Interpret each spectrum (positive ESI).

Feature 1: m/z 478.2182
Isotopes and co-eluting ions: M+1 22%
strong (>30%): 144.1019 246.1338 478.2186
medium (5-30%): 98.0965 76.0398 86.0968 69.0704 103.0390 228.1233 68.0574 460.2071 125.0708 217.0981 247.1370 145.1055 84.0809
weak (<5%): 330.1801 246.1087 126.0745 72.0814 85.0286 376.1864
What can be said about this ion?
Fragment formulas: 246.1338 C11H20NO5+, 144.1019 C7H14NO2+, 98.0965 C6H12N+. Best ion formula, uncertain: C23H32N3O8+. Observed at 7.3 min. CE 30.

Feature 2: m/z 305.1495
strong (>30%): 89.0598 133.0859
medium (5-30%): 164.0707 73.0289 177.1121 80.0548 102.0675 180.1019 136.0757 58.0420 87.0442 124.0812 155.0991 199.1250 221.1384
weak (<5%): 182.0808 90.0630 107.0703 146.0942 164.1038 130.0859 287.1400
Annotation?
Candidate ion formulas, none certain: C16H21N2O4+, score 0.94. Top candidate: [M+H]+ of C16H20N2O4. If C16H21N2O4+: fragment formulas: 180.1019 C10H14NO2+, 164.0707 C9H10NO2+, 73.0289 C3H5O2+. The spectrum may be mixed. Observed at 7.2 min. CE 30.

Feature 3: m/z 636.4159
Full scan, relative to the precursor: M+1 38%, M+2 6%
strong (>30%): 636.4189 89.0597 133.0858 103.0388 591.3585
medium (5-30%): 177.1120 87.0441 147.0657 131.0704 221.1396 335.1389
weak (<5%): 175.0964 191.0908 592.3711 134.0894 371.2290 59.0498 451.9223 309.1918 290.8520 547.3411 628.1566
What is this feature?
Precursor loses C2H7N to 591.3585. Peaks explained: 133.0858 C6H13O3+, 103.0388 C4H7O3+, 89.0597 C4H9O2+. Ion C28H62NO14+, likely [M+NH4]+ of C28H58O14; structure open. Class: Organooxygen compounds. Observed at 7.2 min. CE 30.
Ranked candidates for C28H58O14 [M+NH4]+: CCOCCOCCOCCOCCOCCOCCOCCOCCOCCOCCOCCOCCOCCO: 0.19; OCCOCCOCCOCCOCCOCCOCCCCOCCOCCOCCOCCOCCOCCO (in silico): 0.13; other: 0.68

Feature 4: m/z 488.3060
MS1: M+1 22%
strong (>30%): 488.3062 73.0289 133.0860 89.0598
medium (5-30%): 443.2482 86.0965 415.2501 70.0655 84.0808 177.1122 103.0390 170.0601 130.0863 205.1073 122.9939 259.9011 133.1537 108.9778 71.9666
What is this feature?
Precursor loses C2H7N to 443.2482. Composition C21H46NO11+; not identified further. This scan alone may not settle the call. Observed at 7.2 min. CE 30.

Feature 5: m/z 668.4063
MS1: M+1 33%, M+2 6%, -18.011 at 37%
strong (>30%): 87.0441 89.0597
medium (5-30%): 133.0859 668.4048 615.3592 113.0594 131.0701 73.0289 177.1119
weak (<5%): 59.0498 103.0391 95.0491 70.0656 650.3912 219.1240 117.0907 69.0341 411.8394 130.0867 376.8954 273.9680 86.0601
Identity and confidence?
Best ion formula, uncertain: C28H62NO16+. Another ion of the same compound would help confirm this. Observed at 7.2 min. CE 30.

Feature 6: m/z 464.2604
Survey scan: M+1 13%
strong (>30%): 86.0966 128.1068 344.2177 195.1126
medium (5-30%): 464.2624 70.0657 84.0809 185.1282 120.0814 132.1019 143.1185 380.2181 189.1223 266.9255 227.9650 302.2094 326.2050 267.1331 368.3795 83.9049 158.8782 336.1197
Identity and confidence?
By mass alone: 128.1068 C7H14NO+, 86.0966 C5H12N+, 70.0657 C4H8N+. Commonly read as 86.0966 (leucine or isoleucine immonium), 70.0657 (proline immonium), though other structures fit. Candidate ion formulas, none certain: C20H38N3O9+, score 0.09. Observed at 7.2 min. CE 30.

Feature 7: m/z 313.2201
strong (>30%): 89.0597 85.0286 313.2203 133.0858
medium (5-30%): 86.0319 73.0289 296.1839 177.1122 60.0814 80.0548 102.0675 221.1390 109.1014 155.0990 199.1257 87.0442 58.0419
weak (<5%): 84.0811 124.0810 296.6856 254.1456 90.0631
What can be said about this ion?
Tentatively the lipid CAR 10:2 (C17H29NO4, [M+H]+). What was isolated is the M+1 isotope of that ion. The spectrum may be mixed. Observed at 7.2 min. CE 30.

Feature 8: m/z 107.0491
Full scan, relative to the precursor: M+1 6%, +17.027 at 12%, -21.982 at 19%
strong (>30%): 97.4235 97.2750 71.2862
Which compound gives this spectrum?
Composition C7H7O+; not identified further. Possibly formed in the source. Some main peaks are unassigned, so the spectrum may be mixed. Observed at 7.2 min. CE 30.

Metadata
Mass spectrometer: Thermo Scientific Q Exactive Plus
